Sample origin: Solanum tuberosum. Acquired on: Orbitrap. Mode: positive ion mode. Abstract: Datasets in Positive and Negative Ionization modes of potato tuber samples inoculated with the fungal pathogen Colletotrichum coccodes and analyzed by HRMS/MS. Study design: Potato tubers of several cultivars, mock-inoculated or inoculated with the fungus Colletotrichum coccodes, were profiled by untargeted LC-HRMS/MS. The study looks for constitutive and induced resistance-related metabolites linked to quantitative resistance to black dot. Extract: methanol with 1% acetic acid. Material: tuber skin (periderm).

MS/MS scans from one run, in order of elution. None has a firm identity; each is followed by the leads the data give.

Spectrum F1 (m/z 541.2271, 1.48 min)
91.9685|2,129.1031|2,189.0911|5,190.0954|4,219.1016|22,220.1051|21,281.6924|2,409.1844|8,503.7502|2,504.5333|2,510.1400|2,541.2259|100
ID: C24H38NaO12+; most likely C24H38O12 as [M+Na]+. No structure assigned. Another ion of the same compound would help confirm this. Confidence 0.89.
Assigned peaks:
541.2259: C24H38NaO12+ (precursor)
409.1844: C19H30NaO8+
219.1016: C13H15O3+
189.0911: C12H13O2+

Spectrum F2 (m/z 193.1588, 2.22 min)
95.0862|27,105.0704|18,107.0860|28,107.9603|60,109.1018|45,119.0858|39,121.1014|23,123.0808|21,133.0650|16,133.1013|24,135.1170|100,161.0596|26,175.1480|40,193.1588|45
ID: C13H21O+; most likely C13H20O as [M+H]+. No structure assigned. Confidence 0.84.
Assigned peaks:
193.1588: C13H21O+ (precursor)
175.1480: C13H19+
135.1170: C10H15+
133.1013: C10H13+
123.0808: C8H11O+
121.1014: C9H13+
119.0858: C9H11+
109.1018: C8H13+
107.0860: C8H11+
105.0704: C8H9+
95.0862: C7H11+
Structure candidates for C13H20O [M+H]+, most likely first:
Ionone, CC(=O)C=CC1C(C)=CCCC1(C)C: 0.30
pseudoionone, CC(=O)C=CC=C(C)CCC=C(C)C: 0.06
CC=CC=C1C2(C)CCC(O2)C1(C)C: 0.03
CC(C)=C1CCC2(C)CC(=O)CC12C: 0.03
not listed: 0.58

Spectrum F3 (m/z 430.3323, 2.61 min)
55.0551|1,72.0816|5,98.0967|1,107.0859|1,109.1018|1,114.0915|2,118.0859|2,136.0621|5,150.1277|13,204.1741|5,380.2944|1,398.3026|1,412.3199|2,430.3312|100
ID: C27H44NO3+; most likely C27H43NO3 as [M+H]+. No structure assigned. Class: Steroids and steroid derivatives. Confidence 0.88.
Assigned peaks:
430.3312: C27H44NO3+ (precursor)
380.2944: C26H38NO+
150.1277: C10H16N+
118.0859: C5H12NO2+
114.0915: C6H12NO+
109.1018: C8H13+
107.0859: C8H11+
98.0967: C6H12N+
72.0816: C4H10N+
55.0551: C4H7+
Structure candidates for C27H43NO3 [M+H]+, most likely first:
Peiminine, CC1CCC2N(C1)CC1C3CC4C(CC(=O)C5CC(O)CCC54C)C3CCC1C2(C)O: 0.30
CC1CCC2C(C)C3C(CC4C5CC6OC67CC(O)CCC7(C)C5CCC43C)[N+]2([O-])C1: 0.09
not listed: 0.61
